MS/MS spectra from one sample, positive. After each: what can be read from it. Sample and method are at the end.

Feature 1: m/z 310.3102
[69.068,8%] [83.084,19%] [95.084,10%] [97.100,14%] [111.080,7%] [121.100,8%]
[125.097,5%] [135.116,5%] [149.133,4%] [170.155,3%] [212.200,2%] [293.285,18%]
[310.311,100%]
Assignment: Ion C20H40NO+, likely [M+H]+ of C20H39NO; structure open. Estimated probability 0.83. Retention time: 977 s.
Assigned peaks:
69.068 C5H9+
83.084 C6H11+
95.084 C7H11+
97.100 C7H13+
111.080 C7H11O+
121.100 C9H13+
125.097 C8H13O+
135.116 C10H15+
212.200 C13H26NO+
310.311 C20H40NO+ (precursor)

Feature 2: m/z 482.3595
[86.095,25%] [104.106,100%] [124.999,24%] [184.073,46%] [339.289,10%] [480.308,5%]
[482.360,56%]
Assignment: Probably LPC O-16:0, C24H52NO6P, as [M+H]+. Estimated probability 0.73. Retention time: 723 s.
Assigned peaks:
86.095 C5H12N+
104.106 C5H14NO+
124.999 C2H6O4P+
184.073 C5H15NO4P+
339.289 C21H39O3+
482.360 C24H53NO6P+ (precursor)

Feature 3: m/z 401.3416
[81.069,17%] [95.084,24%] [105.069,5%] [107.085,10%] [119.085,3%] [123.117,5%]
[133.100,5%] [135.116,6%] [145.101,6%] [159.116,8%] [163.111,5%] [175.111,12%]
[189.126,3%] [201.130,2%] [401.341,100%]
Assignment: [M+H]+ of C27H44O2; best candidate, uncertain: 7-Oxocholesterol, CC(C)CCCC(C)C1CCC2C3C(=O)C=C4CC(O)CCC4(C)C3CCC12C. Likely class: Steroids and steroid derivatives. Estimated probability 0.60. Retention time: 1014 s.
Possible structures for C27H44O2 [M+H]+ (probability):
7-Oxocholesterol, CC(C)CCCC(C)C1CCC2C3C(=O)C=C4CC(O)CCC4(C)C3CCC12C: 60%
none of these: 40%
Assigned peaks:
81.069 C6H9+
95.084 C7H11+
105.069 C8H9+
107.085 C8H11+
119.085 C9H11+
123.117 C9H15+
133.100 C10H13+
135.116 C10H15+
145.101 C11H13+
159.116 C12H15+
163.111 C11H15O+
175.111 C12H15O+
189.126 C13H17O+
401.341 C27H45O2+ (precursor)

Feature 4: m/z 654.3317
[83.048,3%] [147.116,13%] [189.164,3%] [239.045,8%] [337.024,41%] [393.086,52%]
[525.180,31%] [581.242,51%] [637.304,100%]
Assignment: Best ion formula, uncertain: C33H54NO8P2+. Estimated probability 0.77. Retention time: 942 s.
Assigned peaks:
147.116 C11H15+
239.045 C11H12O4P+
525.180 C25H35O8P2+
581.242 C29H43O8P2+
637.304 C33H51O8P2+

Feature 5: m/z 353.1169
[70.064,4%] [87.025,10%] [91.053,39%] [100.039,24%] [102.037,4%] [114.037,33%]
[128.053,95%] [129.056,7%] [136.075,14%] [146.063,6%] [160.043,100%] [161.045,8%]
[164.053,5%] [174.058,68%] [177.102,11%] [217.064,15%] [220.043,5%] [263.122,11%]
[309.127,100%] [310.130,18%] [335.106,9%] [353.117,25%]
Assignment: [M+H]+ of C16H20N2O5S, probably Benzylpenicilloic acid, CC1(C)SC(C(NC(=O)Cc2ccccc2)C(=O)O)NC1C(=O)O. Estimated probability 0.70. Retention time: 295 s.
Possible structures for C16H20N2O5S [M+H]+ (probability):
Benzylpenicilloic acid, CC1(C)SC(C(NC(=O)Cc2ccccc2)C(=O)O)NC1C(=O)O: 70%
CC1(C)C(C(=O)O)N2C(=O)C(NC(=O)Cc3ccccc3)C2[SH]1O: 7%
none of these: 23%
Assigned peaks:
70.064 C4H8N+
87.025 C4H7S+
91.053 C7H7+ benzyl/tropylium
100.039 C4H6NO2+
102.037 C4H8NS+
114.037 C5H8NS+
128.053 C6H10NS+
136.075 C8H10NO+ (*NC(=O)Cc1ccccc1)
146.063 C6H12NOS+
160.043 C6H10NO2S+ (*C1NC(C(=O)O)C(C)(C)S1)
174.058 C7H12NO2S+
177.102 C10H13N2O+
217.064 C8H13N2O3S+
263.122 C14H19N2OS+
309.127 C15H21N2O3S+
335.106 C16H19N2O4S+
353.117 C16H21N2O5S+ (precursor)

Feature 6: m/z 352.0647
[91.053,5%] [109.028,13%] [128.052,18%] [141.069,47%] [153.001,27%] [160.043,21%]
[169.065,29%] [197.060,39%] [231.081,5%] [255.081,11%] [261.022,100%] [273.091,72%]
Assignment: Low-mass fragments fit 141.069 C11H9+. Formula candidates: C16H15FNO5S+ (score 0.50, explains 100%). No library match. Retention time: 326 s.

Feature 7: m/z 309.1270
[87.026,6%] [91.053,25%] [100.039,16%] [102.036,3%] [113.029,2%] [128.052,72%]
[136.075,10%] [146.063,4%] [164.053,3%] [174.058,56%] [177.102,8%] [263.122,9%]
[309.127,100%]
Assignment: [M+H]+ of C15H20N2O3S, probably benzylpenilloic acid, CC1(C)SC(CNC(=O)Cc2ccccc2)NC1C(=O)O. Likely class: Carboxylic acids and derivatives. Estimated probability 0.79. Retention time: 296 s.
Possible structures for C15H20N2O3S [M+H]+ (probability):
benzylpenilloic acid, CC1(C)SC(CNC(=O)Cc2ccccc2)NC1C(=O)O: 79%
none of these: 21%
Assigned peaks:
87.026 C4H7S+
91.053 C7H7+ benzyl/tropylium
100.039 C4H6NO2+
128.052 C6H10NS+
136.075 C8H10NO+ (*NC(=O)Cc1ccccc1)
146.063 C6H12NOS+
164.053 C9H10NS+
174.058 C7H12NO2S+ (*CC1NC(C(=O)O)C(C)(C)S1)
177.102 C10H13N2O+
309.127 C15H21N2O3S+ (precursor)

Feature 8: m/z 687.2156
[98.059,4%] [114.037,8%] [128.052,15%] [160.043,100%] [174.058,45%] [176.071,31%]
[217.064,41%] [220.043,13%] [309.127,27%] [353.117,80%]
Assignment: [M+H]+ of C32H38N4O9S2; a weak lead is CC1(C)SC(C(NC(=O)Cc2ccccc2)C(=O)N2C(C(NC(=O)Cc3ccccc3)C(=O)O)SC(C)(C)C2C(=O)O)NC1C(=O)O or something close to it. Estimated probability 0.52. Retention time: 451 s.
Possible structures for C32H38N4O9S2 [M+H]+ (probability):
CC1(C)SC(C(NC(=O)Cc2ccccc2)C(=O)N2C(C(NC(=O)Cc3ccccc3)C(=O)O)SC(C)(C)C2C(=O)O)NC1C(=O)O: 52%
none of these: 48%
Assigned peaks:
114.037 C5H8NS+
128.052 C6H10NS+
160.043 C6H10NO2S+
174.058 C7H12NO2S+

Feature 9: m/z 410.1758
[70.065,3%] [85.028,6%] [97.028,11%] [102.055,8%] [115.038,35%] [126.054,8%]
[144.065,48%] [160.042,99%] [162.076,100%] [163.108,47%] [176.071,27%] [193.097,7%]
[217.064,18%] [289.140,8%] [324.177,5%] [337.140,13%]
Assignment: Probably not a sample metabolite as such: magnesium adduct ion, MgC17H31O8Na+. Estimated probability 0.53. Retention time: 107 s.

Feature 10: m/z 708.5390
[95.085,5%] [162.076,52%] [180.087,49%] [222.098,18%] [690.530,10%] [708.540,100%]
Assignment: [M+H]+ of C41H73NO8; probably Bacteriohopanetetrol carbapseudopentose ether, CC(CCC(O)C(O)C(O)COC1C(N)C(O)C(O)C1(O)CO)C1CCC2(C)C1CCC1(C)C2CCC2C3(C)CCCC(C)(C)C3CCC21C or a near isomer. Estimated probability 0.85. Retention time: 878 s.
Possible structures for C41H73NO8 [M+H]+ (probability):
Bacteriohopanetetrol carbapseudopentose ether, CC(CCC(O)C(O)C(O)COC1C(N)C(O)C(O)C1(O)CO)C1CCC2(C)C1CCC1(C)C2CCC2C3(C)CCCC(C)(C)C3CCC21C: 22%
none of these: 78%
Assigned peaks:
95.085 C7H11+
162.076 C6H12NO4+
180.087 C6H14NO5+
690.530 C41H72NO7+
708.540 C41H74NO8+ (precursor)

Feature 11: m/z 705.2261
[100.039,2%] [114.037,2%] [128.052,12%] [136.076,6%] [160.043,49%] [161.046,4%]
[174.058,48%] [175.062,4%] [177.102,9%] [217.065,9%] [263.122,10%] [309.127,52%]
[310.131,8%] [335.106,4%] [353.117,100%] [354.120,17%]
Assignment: Best ion formula, uncertain: C32H41N4O10S2+. Estimated probability 0.81. Retention time: 299 s.
Assigned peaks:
128.052 C6H10NS+
136.076 C8H10NO+
160.043 C6H10NO2S+
174.058 C7H12NO2S+
177.102 C10H13N2O+

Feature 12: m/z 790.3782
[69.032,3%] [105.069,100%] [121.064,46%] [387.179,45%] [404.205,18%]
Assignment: [2M+NH4]+ of C22H26O6; best candidate, uncertain: Cc1ccc(C2OC3COC(c4ccc(C)cc4)OC3C(C(O)CO)O2)cc1. Another ion of the same compound would help confirm this. Estimated probability 0.54. Retention time: 548 s.
Assigned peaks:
105.069 C8H9+
121.064 C8H9O+
387.179 C22H27O6+
404.205 C22H30NO6+

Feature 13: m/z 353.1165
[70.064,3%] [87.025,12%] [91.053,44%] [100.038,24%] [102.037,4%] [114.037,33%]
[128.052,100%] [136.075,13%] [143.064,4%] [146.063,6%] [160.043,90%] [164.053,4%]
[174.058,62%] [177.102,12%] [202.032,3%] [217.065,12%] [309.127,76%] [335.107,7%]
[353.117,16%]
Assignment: [M+H]+ of C16H20N2O5S, probably Benzylpenicilloic acid, CC1(C)SC(C(NC(=O)Cc2ccccc2)C(=O)O)NC1C(=O)O. Likely class: Carboxylic acids and derivatives. Estimated probability 0.70. Retention time: 219 s.
Possible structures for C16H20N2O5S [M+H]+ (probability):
Benzylpenicilloic acid, CC1(C)SC(C(NC(=O)Cc2ccccc2)C(=O)O)NC1C(=O)O: 70%
CC1(C)C(C(=O)O)N2C(=O)C(NC(=O)Cc3ccccc3)C2[SH]1O: 7%
none of these: 23%
Assigned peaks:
87.025 C4H7S+
91.053 C7H7+ benzyl/tropylium
100.038 C4H6NO2+
102.037 C4H8NS+
114.037 C5H8NS+
128.052 C6H10NS+
136.075 C8H10NO+ (*NC(=O)Cc1ccccc1)
146.063 C6H12NOS+
160.043 C6H10NO2S+ (*C1NC(C(=O)O)C(C)(C)S1)
164.053 C5H10NO5+
174.058 C7H12NO2S+
177.102 C10H13N2O+
309.127 C15H21N2O3S+
353.117 C16H21N2O5S+ (precursor)

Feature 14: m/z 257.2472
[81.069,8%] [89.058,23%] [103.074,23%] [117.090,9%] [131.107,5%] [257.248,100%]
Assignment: [M+H]+ of C16H32O2; a weak lead is Ethyl myristate, CCCCCCCCCCCCCC(=O)OCC or something close to it. Estimated probability 0.59. Retention time: 946 s.
Possible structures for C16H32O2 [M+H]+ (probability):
Ethyl myristate, CCCCCCCCCCCCCC(=O)OCC: 32%
Methyl pentadecanoate, CCCCCCCCCCCCCCC(=O)OC: 7%
none of these: 61%
Assigned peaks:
81.069 C6H9+
103.074 C5H11O2+
117.090 C6H13O2+
131.107 C7H15O2+
257.248 C16H33O2+ (precursor)

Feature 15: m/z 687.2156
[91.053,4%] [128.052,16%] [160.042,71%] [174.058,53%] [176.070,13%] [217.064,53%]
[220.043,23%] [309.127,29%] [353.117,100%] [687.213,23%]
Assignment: [M+H]+ of C32H38N4O9S2; a weak lead is CC1(C)SC(C(NC(=O)Cc2ccccc2)C(=O)N2C(C(NC(=O)Cc3ccccc3)C(=O)O)SC(C)(C)C2C(=O)O)NC1C(=O)O or something close to it. Estimated probability 0.51. Retention time: 495 s.
Possible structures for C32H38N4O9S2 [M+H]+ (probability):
CC1(C)SC(C(NC(=O)Cc2ccccc2)C(=O)N2C(C(NC(=O)Cc3ccccc3)C(=O)O)SC(C)(C)C2C(=O)O)NC1C(=O)O: 51%
none of these: 49%
Assigned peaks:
128.052 C6H10NS+
160.042 C6H10NO2S+
174.058 C7H12NO2S+
176.070 C10H10NO2+
687.213 C32H39N4O9S2+ (precursor)

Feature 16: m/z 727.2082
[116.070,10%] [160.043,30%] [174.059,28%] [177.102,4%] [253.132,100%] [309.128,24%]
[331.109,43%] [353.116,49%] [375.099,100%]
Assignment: Best ion formula, uncertain: C32H40N4NaO10S2+. Another ion of the same compound would help confirm this. Estimated probability 0.79. Retention time: 301 s.
Assigned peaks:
116.070 C5H10NO2+
160.043 C6H10NO2S+
177.102 C10H13N2O+

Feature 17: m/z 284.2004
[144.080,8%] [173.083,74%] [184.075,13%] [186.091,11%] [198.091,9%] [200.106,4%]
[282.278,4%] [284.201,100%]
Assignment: [M+H]+ of C19H25NO; a weak lead is 3-methyl-2-[(E)-non-2-enyl]-1H-quinolin-4-one, CCCCCCC=CCc1[nH]c2ccccc2c(=O)c1C or something close to it. Likely class: Quinolines and derivatives. Estimated probability 0.51. Retention time: 660 s.
Possible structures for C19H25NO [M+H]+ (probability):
3-methyl-2-[(E)-non-2-enyl]-1H-quinolin-4-one, CCCCCCC=CCc1[nH]c2ccccc2c(=O)c1C: 30%
none of these: 70%
Assigned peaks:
144.080 C10H10N+
184.075 C12H10NO+
186.091 C12H12NO+
198.091 C13H12NO+
200.106 C13H14NO+
284.201 C19H26NO+ (precursor)

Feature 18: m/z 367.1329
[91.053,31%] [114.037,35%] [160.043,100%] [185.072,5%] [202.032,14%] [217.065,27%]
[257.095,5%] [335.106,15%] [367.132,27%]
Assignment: [M+H]+ of C17H22N2O5S; best candidate, uncertain: COC(=O)C(NC(=O)Cc1ccccc1)C1NC(C(=O)O)C(C)(C)S1. This scan alone may not settle the call. Estimated probability 0.61. Retention time: 390 s.
Possible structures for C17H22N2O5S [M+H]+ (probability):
COC(=O)C(NC(=O)Cc1ccccc1)C1NC(C(=O)O)C(C)(C)S1: 61%
none of these: 39%
Assigned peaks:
91.053 C7H7+
114.037 C5H8NS+
160.043 C6H10NO2S+
185.072 C8H13N2OS+
202.032 C11H8NOS+
257.095 C11H17N2O3S+
335.106 C16H19N2O4S+
367.132 C17H23N2O5S+ (precursor)

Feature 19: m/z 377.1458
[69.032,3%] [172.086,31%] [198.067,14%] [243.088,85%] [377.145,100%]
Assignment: [M+H]+ of C17H20N4O6; best candidate, uncertain: Riboflavin, Cc1cc2nc3c(=O)[nH]c(=O)nc-3n(CC(O)C(O)C(O)CO)c2cc1C. Estimated probability 0.70. Retention time: 244 s.
Possible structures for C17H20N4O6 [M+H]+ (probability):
Riboflavin, Cc1cc2nc3c(=O)[nH]c(=O)nc-3n(CC(O)C(O)C(O)CO)c2cc1C: 70%
Cc1cc2nc3[nH]c(=O)n(CC(O)C(O)C(O)CO)c(=O)c3nc2cc1C: 10%
Cc1cccc2c1nc1c(=O)n(C)c(=O)nc-1n2CC(O)C(O)C(O)CO: 7%
Cc1cc2nc(-c3nnco3)c(=O)n(CC(O)C(O)C(O)CO)c2cc1C: 4%
none of these: 9%
Assigned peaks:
172.086 C10H10N3+
377.145 C17H21N4O6+ (precursor)

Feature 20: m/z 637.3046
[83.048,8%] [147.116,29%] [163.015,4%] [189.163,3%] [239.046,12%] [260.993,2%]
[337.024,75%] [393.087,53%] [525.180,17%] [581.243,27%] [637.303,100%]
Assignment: Best ion formula, uncertain: C33H51O8P2+. Estimated probability 0.77. Retention time: 941 s.
Assigned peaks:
83.048 C5H7O+
147.116 C11H15+
163.015 C5H8O4P+
189.163 C14H21+
525.180 C25H35O8P2+
581.243 C29H43O8P2+
637.303 C33H51O8P2+ (precursor)

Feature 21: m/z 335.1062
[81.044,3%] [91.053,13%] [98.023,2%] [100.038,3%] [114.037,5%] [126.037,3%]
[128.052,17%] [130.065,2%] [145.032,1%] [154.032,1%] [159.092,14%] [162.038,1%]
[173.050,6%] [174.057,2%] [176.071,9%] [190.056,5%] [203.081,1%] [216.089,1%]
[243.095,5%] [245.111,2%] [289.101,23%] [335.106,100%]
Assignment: Ion formula C16H19N2O4S+; adduct and structure open. Estimated probability 1.00. Retention time: 233 s.
Assigned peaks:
81.044 C4H5N2+
91.053 C7H7+
98.023 C4H4NO2+
100.038 C4H6NO2+
114.037 C5H8NS+
126.037 C6H8NS+
128.052 C6H10NS+
130.065 C9H8N+
159.092 C10H11N2+
174.057 C7H12NO2S+
176.071 C10H10NO2+
203.081 C11H11N2O2+
335.106 C16H19N2O4S+ (precursor)

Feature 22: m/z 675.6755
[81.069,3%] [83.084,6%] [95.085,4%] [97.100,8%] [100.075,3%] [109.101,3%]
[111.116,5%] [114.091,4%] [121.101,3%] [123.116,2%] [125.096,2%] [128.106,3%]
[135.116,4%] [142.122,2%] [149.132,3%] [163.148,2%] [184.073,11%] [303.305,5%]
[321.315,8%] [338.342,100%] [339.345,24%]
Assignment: Best ion formula, uncertain: C44H87N2O2+. Estimated probability 0.85. Retention time: 1064 s.
Assigned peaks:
83.084 C6H11+
95.085 C7H11+
97.100 C7H13+
111.116 C8H15+
114.091 C6H12NO+
135.116 C10H15+
303.305 C22H39+
321.315 C22H41O+
338.342 C22H44NO+

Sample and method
Source: Mus musculus
Acquired on: impact II
Study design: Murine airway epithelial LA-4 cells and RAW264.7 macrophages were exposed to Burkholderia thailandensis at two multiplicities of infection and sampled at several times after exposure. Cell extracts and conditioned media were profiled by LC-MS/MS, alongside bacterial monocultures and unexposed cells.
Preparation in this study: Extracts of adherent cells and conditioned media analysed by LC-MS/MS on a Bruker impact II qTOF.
Time: 24 h post exposure
Dose: MOI 20
Material: cells
Strain: RAW264.7
Treatment: exposed to B. thailandensis
Study: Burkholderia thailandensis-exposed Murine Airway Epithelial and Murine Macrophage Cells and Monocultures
